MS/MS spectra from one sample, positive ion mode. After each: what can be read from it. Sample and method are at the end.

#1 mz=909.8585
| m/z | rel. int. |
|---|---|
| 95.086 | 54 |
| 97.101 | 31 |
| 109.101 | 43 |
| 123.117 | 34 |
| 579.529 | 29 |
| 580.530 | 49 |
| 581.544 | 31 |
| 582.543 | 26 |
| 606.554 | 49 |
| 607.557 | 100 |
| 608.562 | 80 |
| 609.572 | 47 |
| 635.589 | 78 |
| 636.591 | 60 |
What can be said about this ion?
Small ions: 123.117 C9H15+, 109.101 C8H13+, 97.101 C7H13+, 95.086 C7H11+. RT 4376 s.

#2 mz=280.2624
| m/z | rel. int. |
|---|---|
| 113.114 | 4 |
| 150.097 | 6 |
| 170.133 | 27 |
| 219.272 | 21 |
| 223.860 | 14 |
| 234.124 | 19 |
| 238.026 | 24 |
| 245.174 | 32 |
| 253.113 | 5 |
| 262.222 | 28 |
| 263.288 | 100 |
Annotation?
Tentative composition C18H34NO+. Much of the strong signal is not assigned to this ion. RT 4390 s.

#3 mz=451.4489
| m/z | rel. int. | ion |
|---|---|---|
| 95.085 | 28 | C7H11+ |
| 97.101 | 32 | C7H13+ |
| 109.101 | 34 | C8H13+ |
| 111.117 | 13 | C8H15+ |
| 121.101 | 8 | C9H13+ |
| 123.116 | 25 | C9H15+ |
| 125.095 | 9 | C8H13O+ |
| 135.117 | 10 | C10H15+ |
| 137.132 | 10 | C10H17+ |
| 149.132 | 10 | C11H17+ |
| 163.148 | 11 | C12H19+ |
| 167.143 | 9 | C11H19O+ |
| 397.403 | 60 | C26H53O2+ (loss of C4H6) |
| 451.451 | 100 | C30H59O2+ precursor |
What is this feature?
Composition C30H59O2+; not identified further. This scan alone may not settle the call. RT 4398 s.
Possible structures for C30H58O2 [M+H]+ (probability): Cetyl myristoleate, CCCCC=CCCCCCCCC(=O)OCCCCCCCCCCCCCCCC, p=14% | not listed, p=86%

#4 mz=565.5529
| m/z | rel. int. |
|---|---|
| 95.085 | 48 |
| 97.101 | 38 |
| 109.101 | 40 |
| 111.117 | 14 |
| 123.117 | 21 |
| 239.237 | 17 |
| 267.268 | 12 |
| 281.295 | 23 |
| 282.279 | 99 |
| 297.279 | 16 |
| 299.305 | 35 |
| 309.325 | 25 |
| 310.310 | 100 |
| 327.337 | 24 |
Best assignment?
Tentative composition C37H73O3+. This scan alone may not settle the call. RT 4402 s.

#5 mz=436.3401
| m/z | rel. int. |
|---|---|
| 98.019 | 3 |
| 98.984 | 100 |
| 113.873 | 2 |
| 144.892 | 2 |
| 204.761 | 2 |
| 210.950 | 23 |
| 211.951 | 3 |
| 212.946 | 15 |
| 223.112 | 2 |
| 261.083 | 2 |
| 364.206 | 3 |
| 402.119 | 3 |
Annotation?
Tentative composition C26H46NO4+. This scan alone may not settle the call. Much of the strong signal is not assigned to this ion. RT 4461 s.

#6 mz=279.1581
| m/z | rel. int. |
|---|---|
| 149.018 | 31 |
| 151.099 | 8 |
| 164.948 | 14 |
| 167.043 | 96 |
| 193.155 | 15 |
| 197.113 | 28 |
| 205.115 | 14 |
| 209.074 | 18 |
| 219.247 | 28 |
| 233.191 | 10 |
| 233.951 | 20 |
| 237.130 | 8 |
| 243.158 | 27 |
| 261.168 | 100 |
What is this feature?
Composition C16H23O4+; not identified further. This scan alone may not settle the call. Much of the strong signal is not assigned to this ion. RT 4479 s.

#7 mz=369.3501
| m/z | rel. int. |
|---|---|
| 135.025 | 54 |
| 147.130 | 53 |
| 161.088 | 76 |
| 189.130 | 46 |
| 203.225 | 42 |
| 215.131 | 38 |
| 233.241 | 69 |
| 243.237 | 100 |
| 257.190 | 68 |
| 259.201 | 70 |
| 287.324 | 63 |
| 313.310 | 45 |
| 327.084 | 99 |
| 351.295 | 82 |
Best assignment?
Composition C27H45+; not identified further. This scan alone may not settle the call. Much of the strong signal is not assigned to this ion. RT 4491 s.

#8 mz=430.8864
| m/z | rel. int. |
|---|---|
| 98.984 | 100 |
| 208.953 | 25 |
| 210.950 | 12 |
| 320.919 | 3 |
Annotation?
Reads as inorganic or metal-containing ion. RT 4524 s.

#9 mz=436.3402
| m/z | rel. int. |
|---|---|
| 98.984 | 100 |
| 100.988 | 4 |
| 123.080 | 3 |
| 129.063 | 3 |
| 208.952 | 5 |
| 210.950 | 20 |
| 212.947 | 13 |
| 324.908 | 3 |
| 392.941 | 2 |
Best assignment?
Tentative composition C26H46NO4+. This scan alone may not settle the call. Much of the strong signal is not assigned to this ion. RT 4526 s.

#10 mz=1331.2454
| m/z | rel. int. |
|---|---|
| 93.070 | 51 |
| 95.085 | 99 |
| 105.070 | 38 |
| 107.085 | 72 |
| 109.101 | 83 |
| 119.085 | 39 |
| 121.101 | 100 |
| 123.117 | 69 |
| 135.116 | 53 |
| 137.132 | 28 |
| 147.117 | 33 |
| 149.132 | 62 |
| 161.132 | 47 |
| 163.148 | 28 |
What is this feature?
Small ions: 163.148 C12H19+, 161.132 C12H17+, 149.132 C11H17+, 147.117 C11H15+, 137.132 C10H17+, 135.116 C10H15+, 123.117 C9H15+, 121.101 C9H13+, 119.085 C9H11+, 109.101 C8H13+, 107.085 C8H11+, 105.070 C8H9+, 95.085 C7H11+, 93.070 C7H9+. RT 4543 s.

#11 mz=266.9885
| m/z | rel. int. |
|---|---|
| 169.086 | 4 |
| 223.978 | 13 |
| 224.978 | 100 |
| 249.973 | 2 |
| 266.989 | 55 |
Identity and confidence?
Reads as inorganic or metal-containing ion. RT 4571 s.

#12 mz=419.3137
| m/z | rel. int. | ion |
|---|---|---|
| 90.957 | 6 |  |
| 95.086 | 8 | C7H11+ |
| 97.889 | 6 |  |
| 114.033 | 6 |  |
| 126.880 | 6 |  |
| 143.825 | 7 |  |
| 149.023 | 100 | C8H5O3+ |
| 151.862 | 6 |  |
| 153.997 | 6 |  |
| 188.194 | 5 |  |
| 327.131 | 6 |  |
| 378.458 | 6 |  |
| 381.346 | 6 |  |
What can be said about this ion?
C26H43O4+; most likely C26H42O4 as [M+H]+. No structure assigned. Likely class: Benzene and substituted derivatives. RT 4583 s.
Possible structures for C26H42O4 [M+H]+ (probability): Diisononyl phthalate, CC(C)CCCCCCOC(=O)c1ccccc1C(=O)OCCCCCCC(C)C, p=6% | Octyl decyl phthalate, CCCCCCCCCCOC(=O)c1ccccc1C(=O)OCCCCCCCC, p=5% | Dinonyl phthalate, CCCCCCCCCOC(=O)c1ccccc1C(=O)OCCCCCCCCC, p=3% | not listed, p=86%

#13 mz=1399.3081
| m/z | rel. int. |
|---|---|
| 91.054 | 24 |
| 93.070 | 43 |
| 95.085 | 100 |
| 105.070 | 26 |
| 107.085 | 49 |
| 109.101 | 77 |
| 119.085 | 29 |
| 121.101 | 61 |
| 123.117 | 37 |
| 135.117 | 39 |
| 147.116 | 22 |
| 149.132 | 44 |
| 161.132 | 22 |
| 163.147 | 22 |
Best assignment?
Small ions: 163.147 C12H19+, 161.132 C12H17+, 149.132 C11H17+, 147.116 C11H15+, 135.117 C10H15+, 123.117 C9H15+, 121.101 C9H13+, 119.085 C9H11+, 109.101 C8H13+, 107.085 C8H11+, 105.070 C8H9+, 95.085 C7H11+, 93.070 C7H9+, 91.054 C7H7+. Often a marker: 91.054 (benzyl or tropylium); isomers are possible. RT 4591 s.

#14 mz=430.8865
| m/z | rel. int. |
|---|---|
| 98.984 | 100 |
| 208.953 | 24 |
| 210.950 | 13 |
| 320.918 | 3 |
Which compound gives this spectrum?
Reads as inorganic or metal-containing ion. RT 4593 s.

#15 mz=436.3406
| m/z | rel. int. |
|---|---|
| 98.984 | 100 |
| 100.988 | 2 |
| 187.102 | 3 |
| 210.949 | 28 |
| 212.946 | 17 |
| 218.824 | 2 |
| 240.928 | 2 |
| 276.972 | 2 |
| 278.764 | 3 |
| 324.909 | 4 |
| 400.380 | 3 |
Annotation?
Tentative composition C26H46NO4+. This scan alone may not settle the call. Much of the strong signal is not assigned to this ion. RT 4598 s.

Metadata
Organism: Mus musculus
Mass spectrometer: LTQ Orbitrap Velos
Preparation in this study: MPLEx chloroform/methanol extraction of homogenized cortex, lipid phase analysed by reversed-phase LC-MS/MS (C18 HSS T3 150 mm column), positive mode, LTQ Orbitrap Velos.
Sample: extract: MPLEx chloroform/methanol, lipid phase; strain: C57BL/6J; method: LC-MS/MS lipidomics, positive mode, C18 150 mm; material: brain cortex; time: 2 days; treatment: wild-type West Nile virus
Dataset: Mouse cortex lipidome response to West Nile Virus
